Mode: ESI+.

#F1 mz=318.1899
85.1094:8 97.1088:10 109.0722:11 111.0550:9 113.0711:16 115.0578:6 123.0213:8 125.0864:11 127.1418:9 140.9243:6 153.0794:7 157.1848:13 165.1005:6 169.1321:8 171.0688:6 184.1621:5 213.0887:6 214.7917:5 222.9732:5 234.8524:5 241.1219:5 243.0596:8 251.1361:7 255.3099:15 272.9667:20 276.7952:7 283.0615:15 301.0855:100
Low-mass fragments fit 113.0711 C5H9N2O+, 111.0550 C5H7N2O+. tR 0.3 min.

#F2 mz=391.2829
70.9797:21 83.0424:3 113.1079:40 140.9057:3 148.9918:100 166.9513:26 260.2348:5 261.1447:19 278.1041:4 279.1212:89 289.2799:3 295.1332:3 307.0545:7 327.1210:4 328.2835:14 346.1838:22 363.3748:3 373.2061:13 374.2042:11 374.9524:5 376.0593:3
Ion formula probably C24H39O4+. A better scan would help confirm this. Much of the strong signal is not assigned to this ion. tR 0.3 min.

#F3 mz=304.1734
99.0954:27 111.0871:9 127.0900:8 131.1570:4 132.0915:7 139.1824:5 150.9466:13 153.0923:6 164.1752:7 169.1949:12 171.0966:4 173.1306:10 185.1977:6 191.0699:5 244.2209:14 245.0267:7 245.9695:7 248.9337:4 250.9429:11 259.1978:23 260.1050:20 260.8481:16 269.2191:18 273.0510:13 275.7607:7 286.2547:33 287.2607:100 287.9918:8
Ion formula probably C14H26NO6+. A better scan would help confirm this. Much of the strong signal is not assigned to this ion. tR 0.6 min.

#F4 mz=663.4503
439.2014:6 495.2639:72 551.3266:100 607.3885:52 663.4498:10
Losses from the precursor: C4H8 to 607.3885. [M+H]+ of C42H63O4P; probably Tris(2,4-di-tert-butylphenyl)phosphate, CC(C)(C)c1ccc(OP(=O)(Oc2ccc(C(C)(C)C)cc2C(C)(C)C)Oc2ccc(C(C)(C)C)cc2C(C)(C)C)c(C(C)(C)C)c1 or a near isomer. Class: Organic phosphoric acids and derivatives. tR 0.6 min.
Possible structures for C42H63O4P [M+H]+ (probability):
Tris(2,4-di-tert-butylphenyl)phosphate, CC(C)(C)c1ccc(OP(=O)(Oc2ccc(C(C)(C)C)cc2C(C)(C)C)Oc2ccc(C(C)(C)C)cc2C(C)(C)C)c(C(C)(C)C)c1, p=0.40
tris(3,5-ditert-butylphenyl) phosphate, CC(C)(C)c1cc(OP(=O)(Oc2cc(C(C)(C)C)cc(C(C)(C)C)c2)Oc2cc(C(C)(C)C)cc(C(C)(C)C)c2)cc(C(C)(C)C)c1, p=0.04
other, p=0.56

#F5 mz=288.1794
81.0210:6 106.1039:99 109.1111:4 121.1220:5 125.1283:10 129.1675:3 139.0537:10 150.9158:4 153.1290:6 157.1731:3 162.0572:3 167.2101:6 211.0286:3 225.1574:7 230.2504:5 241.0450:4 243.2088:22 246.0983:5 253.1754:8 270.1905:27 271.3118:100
Ion formula probably C14H26NO5+. A better scan would help confirm this. Much of the strong signal is not assigned to this ion. tR 1.0 min.

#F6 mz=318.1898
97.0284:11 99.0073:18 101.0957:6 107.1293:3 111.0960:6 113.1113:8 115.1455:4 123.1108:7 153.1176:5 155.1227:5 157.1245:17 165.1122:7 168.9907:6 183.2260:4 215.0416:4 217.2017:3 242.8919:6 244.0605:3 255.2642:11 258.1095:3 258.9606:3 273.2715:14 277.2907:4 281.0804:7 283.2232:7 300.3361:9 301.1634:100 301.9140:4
Losses from the precursor: NH3 to 301.1634. Main product ions: 301.1634 C15H25O6+, 165.1122 C7H17O4+, 99.0073 C4H3O3+, 97.0284 C5H5O2+. Ion formula probably C15H28NO6+. tR 1.3 min.

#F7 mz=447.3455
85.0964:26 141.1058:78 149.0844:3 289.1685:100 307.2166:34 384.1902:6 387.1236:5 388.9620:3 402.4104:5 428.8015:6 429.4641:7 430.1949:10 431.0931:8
Ion formula probably C28H47O4+. A better scan would help confirm this. Much of the strong signal is not assigned to this ion. tR 1.3 min.

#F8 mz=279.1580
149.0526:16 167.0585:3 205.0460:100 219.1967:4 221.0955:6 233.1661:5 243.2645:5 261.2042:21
Composition C16H23O4+; not identified further. A better scan would help confirm this. Much of the strong signal is not assigned to this ion. tR 1.3 min.

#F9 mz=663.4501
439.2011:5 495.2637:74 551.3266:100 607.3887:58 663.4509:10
Losses from the precursor: C4H8 to 607.3887. Fragment formulas: 607.3887 C38H56O4P+, 551.3266 C34H48O4P+, 495.2637 C30H40O4P+, 439.2011 C26H32O4P+. [M+H]+ of C42H63O4P; probably Tris(2,4-di-tert-butylphenyl)phosphate, CC(C)(C)c1ccc(OP(=O)(Oc2ccc(C(C)(C)C)cc2C(C)(C)C)Oc2ccc(C(C)(C)C)cc2C(C)(C)C)c(C(C)(C)C)c1 or a near isomer. tR 1.8 min.
Possible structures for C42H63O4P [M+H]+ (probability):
Tris(2,4-di-tert-butylphenyl)phosphate, CC(C)(C)c1ccc(OP(=O)(Oc2ccc(C(C)(C)C)cc2C(C)(C)C)Oc2ccc(C(C)(C)C)cc2C(C)(C)C)c(C(C)(C)C)c1, p=0.40
tris(3,5-ditert-butylphenyl) phosphate, CC(C)(C)c1cc(OP(=O)(Oc2cc(C(C)(C)C)cc(C(C)(C)C)c2)Oc2cc(C(C)(C)C)cc(C(C)(C)C)c2)cc(C(C)(C)C)c1, p=0.04
other, p=0.56

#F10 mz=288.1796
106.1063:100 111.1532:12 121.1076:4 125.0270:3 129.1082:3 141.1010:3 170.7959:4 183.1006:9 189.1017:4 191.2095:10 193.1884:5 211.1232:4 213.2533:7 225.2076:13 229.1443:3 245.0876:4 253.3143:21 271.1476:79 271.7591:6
Ion formula probably C14H26NO5+. A better scan would help confirm this. Much of the strong signal is not assigned to this ion. tR 2.2 min.

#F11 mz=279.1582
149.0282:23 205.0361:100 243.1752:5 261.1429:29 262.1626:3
Composition C16H23O4+; not identified further. A better scan would help confirm this. Much of the strong signal is not assigned to this ion. tR 2.4 min.

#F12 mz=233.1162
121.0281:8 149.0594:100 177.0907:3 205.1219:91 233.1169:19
Losses from the precursor: CO to 205.1219. Main product ions: 205.1219 C13H17O2+, 149.0594 C9H9O2+, 121.0281 C7H5O2+. Tentatively 5-(4-ethoxyphenyl)-3-methyl-5-oxopentanoic acid, CCOc1ccc(C(=O)CC(C)CC(=O)O)cc1 or a related isomer (C14H18O4, [M+H-H2O]+). Class: Organooxygen compounds. tR 2.8 min.
Possible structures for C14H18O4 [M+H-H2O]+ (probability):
5-(4-ethoxyphenyl)-3-methyl-5-oxopentanoic acid, CCOc1ccc(C(=O)CC(C)CC(=O)O)cc1, p=0.30
other, p=0.70

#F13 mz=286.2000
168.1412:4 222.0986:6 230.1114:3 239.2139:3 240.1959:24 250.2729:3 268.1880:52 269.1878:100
Losses from the precursor: CH2O2 to 240.1959. Ion formula probably C15H28NO4+. Much of the strong signal is not assigned to this ion. tR 2.8 min.

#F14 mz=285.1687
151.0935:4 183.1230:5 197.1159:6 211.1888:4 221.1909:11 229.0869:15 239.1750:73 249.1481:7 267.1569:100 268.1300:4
Composition C15H25O5+; not identified further. A better scan would help confirm this. tR 2.8 min.

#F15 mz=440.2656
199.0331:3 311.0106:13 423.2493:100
Composition C20H42NO7S+; not identified further. A better scan would help confirm this. Much of the strong signal is not assigned to this ion. tR 2.8 min.

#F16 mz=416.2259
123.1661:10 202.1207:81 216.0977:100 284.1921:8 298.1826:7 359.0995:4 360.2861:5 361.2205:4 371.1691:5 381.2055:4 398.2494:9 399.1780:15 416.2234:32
Composition C20H34NO8+; not identified further. A better scan would help confirm this. tR 2.8 min.

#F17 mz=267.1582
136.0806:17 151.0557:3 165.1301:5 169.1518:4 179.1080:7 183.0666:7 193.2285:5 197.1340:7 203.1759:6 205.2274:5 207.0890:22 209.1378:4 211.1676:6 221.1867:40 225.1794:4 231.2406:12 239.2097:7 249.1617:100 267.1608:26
Composition C15H23O4+; not identified further. A better scan would help confirm this. Much of the strong signal is not assigned to this ion. tR 2.9 min.

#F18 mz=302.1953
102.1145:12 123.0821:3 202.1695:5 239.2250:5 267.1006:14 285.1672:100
Composition C15H28NO5+; not identified further. A better scan would help confirm this. tR 2.9 min.

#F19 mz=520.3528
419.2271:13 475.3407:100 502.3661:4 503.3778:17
Ion formula probably C30H51NO4P+. A better scan would help confirm this. Much of the strong signal is not assigned to this ion. tR 2.9 min.

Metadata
Organism: Homo sapiens
Acquired on: LTQ Orbitrap Velos
Preparation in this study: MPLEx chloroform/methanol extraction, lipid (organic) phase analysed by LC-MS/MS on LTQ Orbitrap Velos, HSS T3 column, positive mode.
Sample: method: lipidomics, positive mode, HSS T3 column, LTQ Orbitrap Velos; time: 24 h; material: primary human microvascular endothelial cells; extract: MPLEx chloroform phase (lipids); treatment: icMERS-CoV infection
Title: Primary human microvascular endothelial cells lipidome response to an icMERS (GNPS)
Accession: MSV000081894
